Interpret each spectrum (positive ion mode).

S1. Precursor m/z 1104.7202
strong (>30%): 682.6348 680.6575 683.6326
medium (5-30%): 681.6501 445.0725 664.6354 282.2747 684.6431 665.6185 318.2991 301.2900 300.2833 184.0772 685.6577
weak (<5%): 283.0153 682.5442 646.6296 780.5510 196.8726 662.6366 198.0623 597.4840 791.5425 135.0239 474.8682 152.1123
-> [M+H]+ of C54H106NO19P; a weak lead is MIPC-D (C24), CCCCCCCCCCCCCCCCCCCCCC(O)C(O)C(=O)NC(COP(=O)(O)OC1C(O)C(O)C(O)C(O)C1OC1OC(CO)C(O)C(O)C1O)C(O)C(O)CCCCCCCCCCCCCC or something close to it. A better scan would help confirm this. tR 469 s.
Chance of each structure for C54H106NO19P [M+H]+: 0.15 MIPC-D (C24), CCCCCCCCCCCCCCCCCCCCCC(O)C(O)C(=O)NC(COP(=O)(O)OC1C(O)C(O)C(O)C(O)C1OC1OC(CO)C(O)C(O)C1O)C(O)C(O)CCCCCCCCCCCCCC; 0.85 not listed

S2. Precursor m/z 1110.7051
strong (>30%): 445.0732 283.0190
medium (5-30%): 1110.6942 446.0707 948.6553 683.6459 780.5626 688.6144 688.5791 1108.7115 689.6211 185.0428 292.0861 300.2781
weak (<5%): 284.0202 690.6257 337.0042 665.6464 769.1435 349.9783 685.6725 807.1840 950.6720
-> Precursor loses C6H10O5 to 948.6553. Best ion formula, uncertain: C54H106NNaO18P+. Likely class: Sphingolipids. A better scan would help confirm this. tR 475 s.

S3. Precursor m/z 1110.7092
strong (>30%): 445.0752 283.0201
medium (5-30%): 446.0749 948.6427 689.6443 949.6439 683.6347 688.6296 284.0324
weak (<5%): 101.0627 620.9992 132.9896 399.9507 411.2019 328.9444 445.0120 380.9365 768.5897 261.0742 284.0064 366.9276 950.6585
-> Best ion formula, uncertain: C54H106NNaO18P+. A better scan would help confirm this. tR 477 s.

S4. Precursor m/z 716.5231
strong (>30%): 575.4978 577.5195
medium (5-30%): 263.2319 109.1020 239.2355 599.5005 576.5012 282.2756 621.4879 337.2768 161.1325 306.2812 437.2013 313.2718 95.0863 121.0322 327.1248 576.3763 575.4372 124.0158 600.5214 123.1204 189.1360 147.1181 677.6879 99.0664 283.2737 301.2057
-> Likely formula C39H74NO8P ([M+H]+, ion C39H75NO8P+). Likely class: Glycerophospholipids. tR 483 s.

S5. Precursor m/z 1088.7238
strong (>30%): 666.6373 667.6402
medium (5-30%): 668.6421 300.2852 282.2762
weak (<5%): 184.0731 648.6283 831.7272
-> Best ion formula, uncertain: C54H107NO18P+. Likely class: Sphingolipids. tR 496 s.
Chance of each structure for C54H106NO18P [M+H]+: 0.16 MIPC t18:0/24:0, CCCCCCCCCCCCCCCCCCCCCCC(O)C(=O)NC(COP(=O)(O)OC1C(O)C(O)C(O)C(O)C1OC1OC(CO)C(O)C(O)C1O)C(O)C(O)CCCCCCCCCCCCCC; 0.84 not listed

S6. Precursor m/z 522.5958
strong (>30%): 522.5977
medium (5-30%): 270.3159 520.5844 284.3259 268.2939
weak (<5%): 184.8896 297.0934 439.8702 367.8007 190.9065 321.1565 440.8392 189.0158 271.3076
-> Composition C36H76N+; not identified further. tR 498 s.

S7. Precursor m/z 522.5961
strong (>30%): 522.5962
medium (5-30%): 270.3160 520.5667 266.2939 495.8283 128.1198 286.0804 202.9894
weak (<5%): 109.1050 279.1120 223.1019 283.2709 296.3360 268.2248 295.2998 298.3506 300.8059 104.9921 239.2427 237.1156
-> Best ion formula, uncertain: C36H76N+. tR 501 s.

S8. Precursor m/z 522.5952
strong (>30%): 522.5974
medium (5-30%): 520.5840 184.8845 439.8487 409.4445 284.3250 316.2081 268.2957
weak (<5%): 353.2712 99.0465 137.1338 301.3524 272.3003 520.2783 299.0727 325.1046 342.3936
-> Best ion formula, uncertain: C36H76N+. A better scan would help confirm this. tR 503 s.

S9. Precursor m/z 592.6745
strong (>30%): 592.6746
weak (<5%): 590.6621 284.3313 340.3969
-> Fragments: 340.3969 C23H50N+, 284.3313 C19H42N+. Composition C41H86N+; not identified further. tR 504 s.

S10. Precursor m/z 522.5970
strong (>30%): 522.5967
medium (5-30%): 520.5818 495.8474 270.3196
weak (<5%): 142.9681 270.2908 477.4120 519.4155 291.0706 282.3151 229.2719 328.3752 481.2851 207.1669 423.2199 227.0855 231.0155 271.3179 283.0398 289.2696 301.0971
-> Best ion formula, uncertain: C36H76N+. tR 509 s.

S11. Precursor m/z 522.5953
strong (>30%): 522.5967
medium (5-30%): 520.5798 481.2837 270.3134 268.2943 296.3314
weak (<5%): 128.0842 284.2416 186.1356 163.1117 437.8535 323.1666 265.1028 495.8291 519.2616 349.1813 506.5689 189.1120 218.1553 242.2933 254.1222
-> Best ion formula, uncertain: C36H76N+. tR 512 s.

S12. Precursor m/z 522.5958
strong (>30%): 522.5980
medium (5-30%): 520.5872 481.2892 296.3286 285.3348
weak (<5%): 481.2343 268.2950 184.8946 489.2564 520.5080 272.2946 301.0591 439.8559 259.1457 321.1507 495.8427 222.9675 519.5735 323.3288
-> Best ion formula, uncertain: C36H76N+. tR 514 s.

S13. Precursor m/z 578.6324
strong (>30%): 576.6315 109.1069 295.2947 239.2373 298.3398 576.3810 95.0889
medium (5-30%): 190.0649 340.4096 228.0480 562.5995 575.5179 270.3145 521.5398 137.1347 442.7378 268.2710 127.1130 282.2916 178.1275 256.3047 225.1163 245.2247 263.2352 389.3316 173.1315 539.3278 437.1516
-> By mass alone: 127.1130 C8H15O+. tR 527 s.

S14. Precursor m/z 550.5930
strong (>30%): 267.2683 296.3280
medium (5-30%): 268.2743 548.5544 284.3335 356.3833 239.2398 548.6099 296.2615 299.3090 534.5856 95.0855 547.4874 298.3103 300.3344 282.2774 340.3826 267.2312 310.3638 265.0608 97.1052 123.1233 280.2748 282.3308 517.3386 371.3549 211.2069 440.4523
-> Best ion formula, uncertain: C37H76NO+. A better scan would help confirm this. tR 531 s.

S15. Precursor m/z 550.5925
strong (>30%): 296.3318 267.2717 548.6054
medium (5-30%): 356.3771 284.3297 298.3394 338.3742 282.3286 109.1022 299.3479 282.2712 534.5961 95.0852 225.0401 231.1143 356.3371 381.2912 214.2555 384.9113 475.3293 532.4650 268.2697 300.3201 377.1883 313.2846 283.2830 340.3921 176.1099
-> Best ion formula, uncertain: C37H76NO+. tR 538 s.

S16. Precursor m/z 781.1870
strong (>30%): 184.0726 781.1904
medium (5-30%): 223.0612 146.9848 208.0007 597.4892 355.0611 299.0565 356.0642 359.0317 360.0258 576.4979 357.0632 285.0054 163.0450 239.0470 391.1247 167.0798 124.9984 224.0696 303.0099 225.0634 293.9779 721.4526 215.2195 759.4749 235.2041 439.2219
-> Reads as siloxane background ion. A better scan would help confirm this. tR 542 s.

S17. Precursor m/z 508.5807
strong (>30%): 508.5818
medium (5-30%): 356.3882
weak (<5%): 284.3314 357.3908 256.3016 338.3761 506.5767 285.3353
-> Best ion formula, uncertain: C35H74N+. A better scan would help confirm this. tR 543 s.

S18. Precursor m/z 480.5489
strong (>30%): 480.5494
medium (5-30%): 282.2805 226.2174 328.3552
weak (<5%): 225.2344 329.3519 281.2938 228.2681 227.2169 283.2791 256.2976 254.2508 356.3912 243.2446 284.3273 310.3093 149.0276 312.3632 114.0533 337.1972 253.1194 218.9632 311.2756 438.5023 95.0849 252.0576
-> Best ion formula, uncertain: C33H70N+. A better scan would help confirm this. tR 544 s.

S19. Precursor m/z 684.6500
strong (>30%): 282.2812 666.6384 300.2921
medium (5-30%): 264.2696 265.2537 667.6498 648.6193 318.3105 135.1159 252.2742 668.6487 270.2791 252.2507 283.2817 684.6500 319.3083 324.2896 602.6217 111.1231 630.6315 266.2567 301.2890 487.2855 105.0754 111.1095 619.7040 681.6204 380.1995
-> Fragment formulas: 666.6384 C42H84NO4+, 300.2921 C18H38NO2+, 282.2812 C18H36NO+, 270.2791 C17H36NO+, 265.2537 C18H33O+, 264.2696 C18H34N+. Tentatively the lipid Cer 42:0;O4 (C42H85NO5, [M+H]+). tR 551 s.

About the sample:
Acquired on: maXis
Sample: run type: standard; method: C18 reversed phase, ESI positive, maXis Q-TOF
Data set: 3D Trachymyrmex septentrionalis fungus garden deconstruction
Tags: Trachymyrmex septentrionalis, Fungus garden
